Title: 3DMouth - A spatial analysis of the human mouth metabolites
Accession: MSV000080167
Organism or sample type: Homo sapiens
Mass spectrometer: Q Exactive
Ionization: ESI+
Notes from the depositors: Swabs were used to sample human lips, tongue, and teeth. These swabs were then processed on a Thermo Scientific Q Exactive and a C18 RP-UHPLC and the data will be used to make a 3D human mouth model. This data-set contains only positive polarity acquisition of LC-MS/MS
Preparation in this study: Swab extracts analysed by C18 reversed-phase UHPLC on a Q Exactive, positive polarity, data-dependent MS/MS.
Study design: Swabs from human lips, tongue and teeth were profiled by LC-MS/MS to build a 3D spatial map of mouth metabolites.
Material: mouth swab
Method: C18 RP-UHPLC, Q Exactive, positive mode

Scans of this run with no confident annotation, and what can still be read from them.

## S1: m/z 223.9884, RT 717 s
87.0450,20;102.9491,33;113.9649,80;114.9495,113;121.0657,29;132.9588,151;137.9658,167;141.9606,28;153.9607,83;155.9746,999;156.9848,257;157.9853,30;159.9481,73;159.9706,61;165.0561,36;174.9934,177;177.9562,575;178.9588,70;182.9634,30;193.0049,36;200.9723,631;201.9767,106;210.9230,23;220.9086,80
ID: Reads as inorganic or metal-containing ion.

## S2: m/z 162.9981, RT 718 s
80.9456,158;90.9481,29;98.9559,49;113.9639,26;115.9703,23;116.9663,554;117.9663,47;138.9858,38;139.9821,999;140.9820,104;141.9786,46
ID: Reads as inorganic or metal-containing ion.

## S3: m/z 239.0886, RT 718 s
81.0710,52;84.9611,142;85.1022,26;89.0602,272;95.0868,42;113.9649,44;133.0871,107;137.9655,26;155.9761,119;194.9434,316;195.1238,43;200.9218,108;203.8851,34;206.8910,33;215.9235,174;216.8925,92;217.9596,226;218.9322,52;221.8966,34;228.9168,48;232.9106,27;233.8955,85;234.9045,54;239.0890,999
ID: Tentative composition C10H16NaO5+. Another ion of the same compound would help confirm this.

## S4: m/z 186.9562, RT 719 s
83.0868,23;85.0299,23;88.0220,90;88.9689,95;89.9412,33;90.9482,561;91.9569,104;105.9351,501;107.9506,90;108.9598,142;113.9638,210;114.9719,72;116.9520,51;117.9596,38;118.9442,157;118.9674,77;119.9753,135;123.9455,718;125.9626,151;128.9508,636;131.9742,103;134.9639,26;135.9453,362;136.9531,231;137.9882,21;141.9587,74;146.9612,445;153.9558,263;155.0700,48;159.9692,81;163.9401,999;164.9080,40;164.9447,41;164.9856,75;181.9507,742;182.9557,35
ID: Reads as inorganic or metal-containing ion.

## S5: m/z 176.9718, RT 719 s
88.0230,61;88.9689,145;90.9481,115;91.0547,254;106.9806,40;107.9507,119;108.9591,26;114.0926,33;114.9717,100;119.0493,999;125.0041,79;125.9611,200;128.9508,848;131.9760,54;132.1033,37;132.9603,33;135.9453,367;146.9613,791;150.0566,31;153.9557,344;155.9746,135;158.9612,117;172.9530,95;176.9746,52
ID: Reads as inorganic or metal-containing ion.

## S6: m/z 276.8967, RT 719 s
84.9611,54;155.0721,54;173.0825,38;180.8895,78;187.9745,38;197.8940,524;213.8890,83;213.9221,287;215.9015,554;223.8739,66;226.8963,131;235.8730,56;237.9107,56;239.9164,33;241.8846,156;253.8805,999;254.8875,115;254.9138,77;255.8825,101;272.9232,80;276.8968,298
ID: Reads as inorganic or metal-containing ion.

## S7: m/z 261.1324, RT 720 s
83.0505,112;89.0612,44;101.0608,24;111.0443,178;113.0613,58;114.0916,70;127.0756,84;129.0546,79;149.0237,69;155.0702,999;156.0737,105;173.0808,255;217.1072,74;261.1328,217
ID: Reads as magnesium adduct ion (MgC12H19N3O2+).

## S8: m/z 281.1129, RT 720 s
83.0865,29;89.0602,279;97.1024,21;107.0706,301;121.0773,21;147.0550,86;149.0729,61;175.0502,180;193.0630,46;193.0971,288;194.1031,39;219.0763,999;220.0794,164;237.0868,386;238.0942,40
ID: Ranked ion formulas (unconfirmed): C13H17N2O5+ 0.54. If right, neutral C13H16N2O5, [M+H]+. Assuming C13H17N2O5+: fragment formulas: 237.0868 C11H13N2O4+, 219.0763 C11H11N2O3+, 193.0971 C10H13N2O2+, 175.0502 C9H7N2O2+, 147.0550 C8H7N2O+, 107.0706 C4H11O3+, 89.0602 C4H9O2+.

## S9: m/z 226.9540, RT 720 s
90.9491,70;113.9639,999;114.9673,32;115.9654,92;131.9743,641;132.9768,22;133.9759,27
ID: Reads as inorganic or metal-containing ion.
